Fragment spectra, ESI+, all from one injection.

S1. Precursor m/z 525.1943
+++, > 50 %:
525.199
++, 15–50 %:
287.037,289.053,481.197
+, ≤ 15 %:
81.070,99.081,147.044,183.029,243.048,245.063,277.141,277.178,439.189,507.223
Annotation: Small ions: 99.081 C6H11O+, 81.070 C6H9+. Retention 9.8 min.

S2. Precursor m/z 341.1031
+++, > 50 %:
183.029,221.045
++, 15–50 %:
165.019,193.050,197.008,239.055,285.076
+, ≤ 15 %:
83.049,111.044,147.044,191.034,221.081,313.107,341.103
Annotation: Ion C19H17O6+, likely [M+H]+ of C19H16O6; structure open. (p = 0.73). Retention 9.9 min.
Fragment ions: m/z 83.049 C5H7O+ | m/z 111.044 C6H7O2+ | m/z 147.044 C9H7O2+ | m/z 165.019 C8H5O4+ | m/z 183.029 C8H7O5+ | m/z 191.034 C10H7O4+ | m/z 193.050 C10H9O4+ | m/z 197.008 C8H5O6+ | m/z 221.045 C11H9O5+ | m/z 221.081 C12H13O4+ | m/z 239.055 C11H11O6+ | m/z 285.076 C16H13O5+ (loss of C3H4O) | m/z 313.107 C18H17O5+ (loss of CO) | m/z 341.103 C19H17O6+ (precursor)

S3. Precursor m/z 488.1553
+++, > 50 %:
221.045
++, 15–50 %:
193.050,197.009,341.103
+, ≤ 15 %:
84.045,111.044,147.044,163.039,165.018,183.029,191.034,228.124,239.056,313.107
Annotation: Tentative composition C24H26NO10+. (p = 0.70). Retention 9.9 min.
Fragment ions: m/z 84.045 C4H6NO+ | m/z 111.044 C6H7O2+ | m/z 147.044 C9H7O2+ | m/z 163.039 C9H7O3+ | m/z 183.029 C8H7O5+ | m/z 191.034 C10H7O4+ | m/z 193.050 C10H9O4+ | m/z 197.009 C8H5O6+ | m/z 221.045 C11H9O5+ | m/z 228.124 C11H18NO4+ | m/z 239.056 C11H11O6+ | m/z 313.107 C18H17O5+ | m/z 341.103 C19H17O6+

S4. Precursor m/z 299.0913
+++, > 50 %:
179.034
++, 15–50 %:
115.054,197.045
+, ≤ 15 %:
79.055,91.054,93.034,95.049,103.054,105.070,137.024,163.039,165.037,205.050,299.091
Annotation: Tentative composition C17H15O5+. (p = 0.51). Retention 10.0 min.
Fragment ions: m/z 91.054 C7H7+ | m/z 105.070 C8H9+ | m/z 115.054 C9H7+ | m/z 163.039 C9H7O3+ | m/z 179.034 C9H7O4+ | m/z 197.045 C9H9O5+ | m/z 299.091 C17H15O5+ (precursor)

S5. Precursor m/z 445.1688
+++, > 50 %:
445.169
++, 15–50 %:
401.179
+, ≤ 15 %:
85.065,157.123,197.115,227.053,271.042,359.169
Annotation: Tentative formulas, best first: C18H30NaO11+ (score 0.66, explains 100%). Top candidate: [M+Na]+ of C18H30O11. Assuming C18H30NaO11+: fragments: 401.179 C17H30NaO9+, 359.169 C15H28NaO8+, 197.115 C9H18NaO3+, 157.123 C9H17O2+. Precursor loses CO2 to 401.179, C3H2O3 to 359.169. Retention 10.0 min.

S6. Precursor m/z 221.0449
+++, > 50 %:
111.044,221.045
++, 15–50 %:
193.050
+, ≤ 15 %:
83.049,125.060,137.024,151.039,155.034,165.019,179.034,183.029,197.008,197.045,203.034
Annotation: The ion is C11H9O5+. (p = 0.97). Retention 10.4 min.
Fragment ions: m/z 137.024 C7H5O3+ (loss of C4H4O2) | m/z 151.039 C8H7O3+ (loss of C3H2O2) | m/z 155.034 C7H7O4+ (loss of C4H2O) | m/z 165.019 C8H5O4+ (loss of C3H4O) | m/z 179.034 C9H7O4+ (loss of C2H2O) | m/z 183.029 C8H7O5+ (loss of C3H2) | m/z 193.050 C10H9O4+ (loss of CO) | m/z 203.034 C11H7O4+ (loss of H2O) | m/z 221.045 C11H9O5+ (precursor)

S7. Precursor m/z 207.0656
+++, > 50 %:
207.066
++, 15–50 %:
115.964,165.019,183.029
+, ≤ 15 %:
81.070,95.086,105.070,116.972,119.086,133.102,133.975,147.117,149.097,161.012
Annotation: Tentative composition C11H11O4+. Retention 10.5 min.

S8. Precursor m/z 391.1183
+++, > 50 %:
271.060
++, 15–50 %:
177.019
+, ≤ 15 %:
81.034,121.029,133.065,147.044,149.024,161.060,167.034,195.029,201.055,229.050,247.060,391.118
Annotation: Tentative composition C23H19O6+. (p = 0.75). Retention 10.5 min.
Fragment ions: m/z 81.034 C5H5O+ | m/z 133.065 C9H9O+ | m/z 149.024 C8H5O3+ | m/z 177.019 C9H5O4+ | m/z 195.029 C9H7O5+ | m/z 229.050 C13H9O4+ | m/z 247.060 C13H11O5+ | m/z 271.060 C15H11O5+ | m/z 391.118 C23H19O6+ (precursor)

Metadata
Organism or sample type: Solanum lycopersicum
Instrument: Q Exactive
Material: Core
Extract: methanol-water (1:1)
Method: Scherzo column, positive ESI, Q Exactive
Dataset: Tomato Endophyte Positive Mode
Tags: Tomato, Endophyte
